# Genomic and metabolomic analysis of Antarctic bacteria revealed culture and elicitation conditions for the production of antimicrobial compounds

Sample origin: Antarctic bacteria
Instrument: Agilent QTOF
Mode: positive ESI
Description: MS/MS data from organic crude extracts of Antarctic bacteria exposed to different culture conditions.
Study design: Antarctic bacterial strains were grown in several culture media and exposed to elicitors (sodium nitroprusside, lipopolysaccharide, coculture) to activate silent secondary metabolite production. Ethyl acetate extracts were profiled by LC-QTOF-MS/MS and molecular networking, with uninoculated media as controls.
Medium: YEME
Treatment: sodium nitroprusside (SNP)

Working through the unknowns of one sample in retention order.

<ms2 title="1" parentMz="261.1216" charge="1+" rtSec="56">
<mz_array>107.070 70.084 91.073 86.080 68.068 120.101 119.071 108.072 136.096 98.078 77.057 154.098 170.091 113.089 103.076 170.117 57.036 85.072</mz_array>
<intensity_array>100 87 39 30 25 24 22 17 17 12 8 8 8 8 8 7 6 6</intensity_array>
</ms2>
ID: Likely formula C14H16N2O3 ([M+H]+, ion C14H17N2O3+).

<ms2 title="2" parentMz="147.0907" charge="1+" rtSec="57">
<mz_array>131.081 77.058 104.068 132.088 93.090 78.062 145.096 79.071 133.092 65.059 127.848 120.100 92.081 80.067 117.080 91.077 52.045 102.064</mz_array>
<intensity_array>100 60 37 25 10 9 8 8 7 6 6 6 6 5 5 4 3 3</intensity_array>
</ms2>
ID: Ion formula probably C9H11N2+. This scan alone may not settle the call. Much of the strong signal is not assigned to this ion.

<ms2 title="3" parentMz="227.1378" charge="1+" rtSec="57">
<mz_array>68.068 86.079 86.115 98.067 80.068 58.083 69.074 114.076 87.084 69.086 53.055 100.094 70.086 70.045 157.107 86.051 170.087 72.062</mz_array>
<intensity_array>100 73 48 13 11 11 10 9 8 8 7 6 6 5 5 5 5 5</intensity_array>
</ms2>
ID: Ion formula C11H19N2O3+; adduct and structure open. This scan alone may not settle the call. Much of the strong signal is not assigned to this ion.

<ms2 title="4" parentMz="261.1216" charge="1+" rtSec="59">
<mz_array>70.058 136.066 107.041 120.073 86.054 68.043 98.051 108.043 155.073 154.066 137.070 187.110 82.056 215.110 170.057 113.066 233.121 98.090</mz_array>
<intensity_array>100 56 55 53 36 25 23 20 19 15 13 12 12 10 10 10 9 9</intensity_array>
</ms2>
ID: Ion formula C14H17N2O3+; adduct and structure open. This scan alone may not settle the call. Much of the strong signal is not assigned to this ion.

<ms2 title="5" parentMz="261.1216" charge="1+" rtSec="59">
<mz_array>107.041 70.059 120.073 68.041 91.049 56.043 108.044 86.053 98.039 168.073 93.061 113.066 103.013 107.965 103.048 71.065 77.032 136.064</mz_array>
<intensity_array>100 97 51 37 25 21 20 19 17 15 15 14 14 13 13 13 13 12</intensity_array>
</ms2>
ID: Ion formula C14H17N2O3+; adduct and structure open. This scan alone may not settle the call. Much of the strong signal is not assigned to this ion.

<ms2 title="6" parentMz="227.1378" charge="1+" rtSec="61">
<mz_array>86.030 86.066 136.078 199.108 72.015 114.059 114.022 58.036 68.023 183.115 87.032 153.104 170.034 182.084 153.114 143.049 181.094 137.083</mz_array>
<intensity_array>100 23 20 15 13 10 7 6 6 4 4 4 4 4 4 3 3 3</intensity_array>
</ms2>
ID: Ion formula probably C11H19N2O3+. This scan alone may not settle the call. Much of the strong signal is not assigned to this ion.

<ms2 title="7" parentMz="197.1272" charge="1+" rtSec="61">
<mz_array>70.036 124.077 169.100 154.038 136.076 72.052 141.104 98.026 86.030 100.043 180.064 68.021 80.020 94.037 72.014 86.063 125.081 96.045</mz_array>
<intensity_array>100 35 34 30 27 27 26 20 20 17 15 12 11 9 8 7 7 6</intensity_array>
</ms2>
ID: Ion formula probably C10H17N2O2+. This scan alone may not settle the call. Much of the strong signal is not assigned to this ion.

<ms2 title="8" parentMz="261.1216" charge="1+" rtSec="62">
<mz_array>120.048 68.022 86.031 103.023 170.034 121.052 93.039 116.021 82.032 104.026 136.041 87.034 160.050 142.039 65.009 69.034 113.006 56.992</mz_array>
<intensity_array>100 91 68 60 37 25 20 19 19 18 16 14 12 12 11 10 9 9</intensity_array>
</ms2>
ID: Ion formula C14H17N2O3+; adduct and structure open. This scan alone may not settle the call. Much of the strong signal is not assigned to this ion.
